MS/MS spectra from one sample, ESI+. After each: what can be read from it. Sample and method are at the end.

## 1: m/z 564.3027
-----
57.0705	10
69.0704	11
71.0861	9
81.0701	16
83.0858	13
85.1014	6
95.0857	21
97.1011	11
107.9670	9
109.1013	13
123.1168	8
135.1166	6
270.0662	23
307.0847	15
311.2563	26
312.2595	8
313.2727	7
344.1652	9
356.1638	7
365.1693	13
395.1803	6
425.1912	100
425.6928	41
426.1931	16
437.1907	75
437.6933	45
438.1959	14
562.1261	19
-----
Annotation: Small ions: 135.1166 C10H15+, 123.1168 C9H15+, 109.1013 C8H13+, 97.1011 C7H13+, 95.0857 C7H11+, 85.1014 C6H13+, 83.0858 C6H11+, 81.0701 C6H9+, 71.0861 C5H11+, 69.0704 C5H9+, 57.0705 C4H9+. No confident formula. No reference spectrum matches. It comes off at 15.4 min.

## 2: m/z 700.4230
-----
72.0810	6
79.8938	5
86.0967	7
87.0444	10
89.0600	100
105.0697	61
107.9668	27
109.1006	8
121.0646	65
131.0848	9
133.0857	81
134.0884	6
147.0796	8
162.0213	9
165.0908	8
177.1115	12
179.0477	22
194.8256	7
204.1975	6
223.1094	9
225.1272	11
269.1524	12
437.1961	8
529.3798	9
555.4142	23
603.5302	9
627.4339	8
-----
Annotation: Small ions: 105.0697 C8H9+, 89.0600 C4H9O2+, 87.0444 C4H7O2+, 86.0967 C5H12N+, 72.0810 C4H10N+. Often a marker: 89.0600 (polyethylene glycol unit); isomers are possible. No confident formula. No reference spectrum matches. It comes off at 15.5 min.

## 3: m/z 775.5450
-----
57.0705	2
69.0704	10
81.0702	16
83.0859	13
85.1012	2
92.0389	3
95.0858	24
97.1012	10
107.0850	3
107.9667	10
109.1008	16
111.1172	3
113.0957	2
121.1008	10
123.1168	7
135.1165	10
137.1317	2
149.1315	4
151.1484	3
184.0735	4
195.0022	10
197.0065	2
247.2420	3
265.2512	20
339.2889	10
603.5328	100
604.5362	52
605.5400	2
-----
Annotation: Small ions: 135.1165 C10H15+, 123.1168 C9H15+, 121.1008 C9H13+, 109.1008 C8H13+, 97.1012 C7H13+, 95.0858 C7H11+, 83.0859 C6H11+, 81.0702 C6H9+, 69.0704 C5H9+. No confident formula. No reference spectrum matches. It comes off at 15.5 min.

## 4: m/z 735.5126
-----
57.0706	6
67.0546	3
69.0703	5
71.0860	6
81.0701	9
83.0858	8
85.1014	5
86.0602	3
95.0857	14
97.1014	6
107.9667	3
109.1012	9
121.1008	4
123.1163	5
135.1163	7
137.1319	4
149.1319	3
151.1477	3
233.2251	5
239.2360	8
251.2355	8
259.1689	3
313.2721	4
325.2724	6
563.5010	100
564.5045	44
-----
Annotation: Small ions: 109.1012 C8H13+, 97.1014 C7H13+, 95.0857 C7H11+, 83.0858 C6H11+, 81.0701 C6H9+, 71.0860 C5H11+, 69.0703 C5H9+, 57.0706 C4H9+. No confident formula. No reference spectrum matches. It comes off at 15.5 min.

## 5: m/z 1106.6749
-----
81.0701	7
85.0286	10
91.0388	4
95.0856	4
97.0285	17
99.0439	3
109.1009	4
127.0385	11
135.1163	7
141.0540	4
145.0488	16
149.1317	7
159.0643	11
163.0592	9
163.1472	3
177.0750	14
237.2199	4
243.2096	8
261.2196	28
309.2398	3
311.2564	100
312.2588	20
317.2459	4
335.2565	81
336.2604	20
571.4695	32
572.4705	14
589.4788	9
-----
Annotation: Small ions: 97.0285 C5H5O2+, 85.0286 C4H5O2+, 81.0701 C6H9+. No confident formula. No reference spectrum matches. It comes off at 15.5 min.

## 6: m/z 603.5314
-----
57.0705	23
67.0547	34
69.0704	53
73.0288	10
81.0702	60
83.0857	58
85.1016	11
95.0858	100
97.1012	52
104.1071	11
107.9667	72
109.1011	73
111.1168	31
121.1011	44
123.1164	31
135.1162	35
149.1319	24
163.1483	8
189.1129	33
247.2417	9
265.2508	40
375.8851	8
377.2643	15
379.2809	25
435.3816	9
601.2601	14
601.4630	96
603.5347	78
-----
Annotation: Small ions: 163.1483 C12H19+, 123.1164 C9H15+, 121.1011 C9H13+, 111.1168 C8H15+, 109.1011 C8H13+, 104.1071 C5H14NO+, 97.1012 C7H13+, 95.0858 C7H11+, 85.1016 C6H13+, 83.0857 C6H11+, 81.0702 C6H9+, 73.0288 C3H5O2+, 69.0704 C5H9+, 67.0547 C5H7+, 57.0705 C4H9+. No confident formula. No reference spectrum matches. It comes off at 15.6 min.

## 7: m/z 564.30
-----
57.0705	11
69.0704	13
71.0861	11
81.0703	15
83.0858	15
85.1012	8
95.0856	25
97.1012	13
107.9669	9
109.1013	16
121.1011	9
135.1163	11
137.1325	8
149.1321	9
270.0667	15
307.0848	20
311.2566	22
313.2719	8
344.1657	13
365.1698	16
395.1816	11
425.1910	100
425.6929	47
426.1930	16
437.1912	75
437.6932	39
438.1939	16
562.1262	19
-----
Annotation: Small ions: 137.1325 C10H17+, 121.1011 C9H13+, 109.1013 C8H13+, 97.1012 C7H13+, 95.0856 C7H11+, 85.1012 C6H13+, 83.0858 C6H11+, 81.0703 C6H9+, 71.0861 C5H11+, 69.0704 C5H9+, 57.0705 C4H9+. No confident formula. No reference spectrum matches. It comes off at 15.6 min.

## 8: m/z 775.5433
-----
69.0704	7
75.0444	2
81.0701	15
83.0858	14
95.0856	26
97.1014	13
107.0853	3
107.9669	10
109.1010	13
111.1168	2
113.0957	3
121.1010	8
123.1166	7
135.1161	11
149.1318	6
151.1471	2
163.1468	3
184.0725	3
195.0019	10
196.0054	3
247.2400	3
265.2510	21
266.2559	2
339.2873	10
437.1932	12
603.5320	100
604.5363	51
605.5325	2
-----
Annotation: Small ions: 123.1166 C9H15+, 121.1010 C9H13+, 109.1010 C8H13+, 97.1014 C7H13+, 95.0856 C7H11+, 83.0858 C6H11+, 81.0701 C6H9+, 69.0704 C5H9+. No confident formula. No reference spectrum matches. It comes off at 15.6 min.

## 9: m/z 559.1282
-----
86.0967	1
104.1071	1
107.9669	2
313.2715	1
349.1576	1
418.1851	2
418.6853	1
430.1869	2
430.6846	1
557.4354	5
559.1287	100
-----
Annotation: Small ions: 104.1071 C5H14NO+, 86.0967 C5H12N+. No confident formula. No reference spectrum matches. It comes off at 15.6 min.

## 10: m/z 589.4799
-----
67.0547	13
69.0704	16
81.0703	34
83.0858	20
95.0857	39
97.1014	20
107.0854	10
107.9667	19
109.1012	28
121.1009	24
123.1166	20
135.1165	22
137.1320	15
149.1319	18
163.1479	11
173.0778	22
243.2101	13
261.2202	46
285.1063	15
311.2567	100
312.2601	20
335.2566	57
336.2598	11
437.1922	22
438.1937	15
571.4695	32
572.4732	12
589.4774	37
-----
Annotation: Small ions: 163.1479 C12H19+, 135.1165 C10H15+, 123.1166 C9H15+, 121.1009 C9H13+, 109.1012 C8H13+, 107.0854 C8H11+, 97.1014 C7H13+, 95.0857 C7H11+, 83.0858 C6H11+, 81.0703 C6H9+, 69.0704 C5H9+, 67.0547 C5H7+. No confident formula. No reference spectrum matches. It comes off at 15.6 min.

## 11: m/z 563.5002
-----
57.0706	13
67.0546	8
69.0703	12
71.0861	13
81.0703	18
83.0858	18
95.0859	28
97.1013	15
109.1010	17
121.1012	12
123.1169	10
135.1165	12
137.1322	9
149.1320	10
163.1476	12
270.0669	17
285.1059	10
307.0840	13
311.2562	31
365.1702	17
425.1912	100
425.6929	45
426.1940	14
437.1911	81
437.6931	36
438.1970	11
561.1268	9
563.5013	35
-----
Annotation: Small ions: 137.1322 C10H17+, 135.1165 C10H15+, 123.1169 C9H15+, 121.1012 C9H13+, 109.1010 C8H13+, 97.1013 C7H13+, 95.0859 C7H11+, 83.0858 C6H11+, 81.0703 C6H9+, 71.0861 C5H11+, 69.0703 C5H9+, 67.0546 C5H7+, 57.0706 C4H9+. No confident formula. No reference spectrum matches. It comes off at 15.6 min.

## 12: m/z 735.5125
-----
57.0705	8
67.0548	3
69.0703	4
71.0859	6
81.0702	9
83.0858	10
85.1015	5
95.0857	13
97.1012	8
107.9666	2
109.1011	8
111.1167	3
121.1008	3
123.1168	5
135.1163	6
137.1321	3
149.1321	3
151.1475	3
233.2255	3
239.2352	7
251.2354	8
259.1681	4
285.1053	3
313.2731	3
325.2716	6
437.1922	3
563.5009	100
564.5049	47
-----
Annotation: Small ions: 123.1168 C9H15+, 109.1011 C8H13+, 97.1012 C7H13+, 95.0857 C7H11+, 83.0858 C6H11+, 81.0702 C6H9+, 71.0859 C5H11+, 57.0705 C4H9+. No confident formula. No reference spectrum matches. It comes off at 15.7 min.

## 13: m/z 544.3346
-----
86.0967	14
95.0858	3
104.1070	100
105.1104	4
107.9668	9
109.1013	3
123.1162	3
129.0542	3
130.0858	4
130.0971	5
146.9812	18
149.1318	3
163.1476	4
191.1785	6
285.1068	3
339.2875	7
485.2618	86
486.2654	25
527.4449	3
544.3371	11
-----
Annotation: Small ions: 104.1070 C5H14NO+, 86.0967 C5H12N+. Often a marker: 104.1070 (choline); isomers are possible. No confident formula. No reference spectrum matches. It comes off at 15.7 min.

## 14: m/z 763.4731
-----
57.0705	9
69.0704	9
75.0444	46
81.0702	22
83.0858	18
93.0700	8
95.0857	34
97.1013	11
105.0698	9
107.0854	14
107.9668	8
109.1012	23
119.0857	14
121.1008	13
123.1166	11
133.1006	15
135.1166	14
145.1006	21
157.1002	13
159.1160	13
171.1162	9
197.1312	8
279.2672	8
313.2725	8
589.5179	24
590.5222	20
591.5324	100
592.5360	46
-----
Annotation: Small ions: 135.1166 C10H15+, 123.1166 C9H15+, 121.1008 C9H13+, 119.0857 C9H11+, 109.1012 C8H13+, 107.0854 C8H11+, 105.0698 C8H9+, 97.1013 C7H13+, 95.0857 C7H11+, 93.0700 C7H9+, 83.0858 C6H11+, 81.0702 C6H9+, 75.0444 C3H7O2+, 69.0704 C5H9+, 57.0705 C4H9+. No confident formula. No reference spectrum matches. It comes off at 15.7 min.

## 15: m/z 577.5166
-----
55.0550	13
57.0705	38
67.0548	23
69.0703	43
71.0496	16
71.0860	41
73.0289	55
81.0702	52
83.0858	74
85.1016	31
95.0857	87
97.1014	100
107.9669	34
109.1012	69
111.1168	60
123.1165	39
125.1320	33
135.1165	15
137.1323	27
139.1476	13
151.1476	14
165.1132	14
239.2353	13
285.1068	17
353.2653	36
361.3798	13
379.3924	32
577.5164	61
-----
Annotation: Small ions: 137.1323 C10H17+, 135.1165 C10H15+, 123.1165 C9H15+, 111.1168 C8H15+, 109.1012 C8H13+, 97.1014 C7H13+, 95.0857 C7H11+, 85.1016 C6H13+, 83.0858 C6H11+, 81.0702 C6H9+, 73.0289 C3H5O2+, 71.0860 C5H11+, 71.0496 C4H7O+, 69.0703 C5H9+, 67.0548 C5H7+, 57.0705 C4H9+, 55.0550 C4H7+. No confident formula. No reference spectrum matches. It comes off at 15.7 min.

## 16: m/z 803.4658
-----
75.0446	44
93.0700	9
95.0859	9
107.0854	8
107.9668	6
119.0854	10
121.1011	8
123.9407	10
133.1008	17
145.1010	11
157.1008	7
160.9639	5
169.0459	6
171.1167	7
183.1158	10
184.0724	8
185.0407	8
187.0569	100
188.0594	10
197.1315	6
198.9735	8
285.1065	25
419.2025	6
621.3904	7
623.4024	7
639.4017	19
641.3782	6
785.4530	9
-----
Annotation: Small ions: 171.1167 C13H15+, 145.1010 C11H13+, 121.1011 C9H13+, 119.0854 C9H11+, 107.0854 C8H11+, 95.0859 C7H11+, 93.0700 C7H9+, 75.0446 C3H7O2+. No confident formula. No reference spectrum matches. It comes off at 15.7 min.

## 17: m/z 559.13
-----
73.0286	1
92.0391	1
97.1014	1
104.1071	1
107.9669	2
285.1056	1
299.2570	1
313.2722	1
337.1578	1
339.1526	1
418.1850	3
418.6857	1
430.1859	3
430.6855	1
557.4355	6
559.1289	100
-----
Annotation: Small ions: 104.1071 C5H14NO+, 97.1014 C7H13+, 73.0286 C3H5O2+. No confident formula. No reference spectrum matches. It comes off at 15.7 min.

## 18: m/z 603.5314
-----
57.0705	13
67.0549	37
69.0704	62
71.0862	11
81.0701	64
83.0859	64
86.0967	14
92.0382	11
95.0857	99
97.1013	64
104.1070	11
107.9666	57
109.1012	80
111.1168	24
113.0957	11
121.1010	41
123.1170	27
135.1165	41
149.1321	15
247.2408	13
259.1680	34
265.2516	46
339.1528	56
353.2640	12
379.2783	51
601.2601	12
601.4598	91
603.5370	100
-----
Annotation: Small ions: 149.1321 C11H17+, 135.1165 C10H15+, 123.1170 C9H15+, 121.1010 C9H13+, 111.1168 C8H15+, 109.1012 C8H13+, 104.1070 C5H14NO+, 97.1013 C7H13+, 95.0857 C7H11+, 86.0967 C5H12N+, 83.0859 C6H11+, 81.0701 C6H9+, 71.0862 C5H11+, 69.0704 C5H9+, 67.0549 C5H7+, 57.0705 C4H9+. No confident formula. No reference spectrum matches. It comes off at 15.8 min.

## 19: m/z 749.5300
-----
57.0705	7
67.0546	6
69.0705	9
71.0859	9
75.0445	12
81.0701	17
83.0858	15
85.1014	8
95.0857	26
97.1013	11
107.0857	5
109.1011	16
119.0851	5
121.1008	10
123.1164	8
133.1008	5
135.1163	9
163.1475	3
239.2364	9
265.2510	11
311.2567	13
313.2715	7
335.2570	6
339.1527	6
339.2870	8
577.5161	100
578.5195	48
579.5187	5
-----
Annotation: Small ions: 123.1164 C9H15+, 121.1008 C9H13+, 109.1011 C8H13+, 107.0857 C8H11+, 97.1013 C7H13+, 95.0857 C7H11+, 85.1014 C6H13+, 83.0858 C6H11+, 81.0701 C6H9+, 75.0445 C3H7O2+, 71.0859 C5H11+, 69.0705 C5H9+, 67.0546 C5H7+, 57.0705 C4H9+. No confident formula. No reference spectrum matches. It comes off at 15.8 min.

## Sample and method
Source: Nostoc punctiforme
Instrument: Q Exactive
Preparation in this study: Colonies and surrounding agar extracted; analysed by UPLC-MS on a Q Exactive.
This injection: genotype: pks2 knockout; extract: agar surrounding colonies; strain: ATCC 29133 (PCC 73102)
Study: Nostoc punctiforme ATCC 29133
MassIVE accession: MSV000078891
